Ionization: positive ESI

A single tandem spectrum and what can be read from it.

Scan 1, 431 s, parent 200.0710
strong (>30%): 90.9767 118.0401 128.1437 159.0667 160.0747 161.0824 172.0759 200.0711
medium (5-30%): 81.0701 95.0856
Ion formula probably C12H10NO2+. This spectrum alone may not be enough to confirm it.
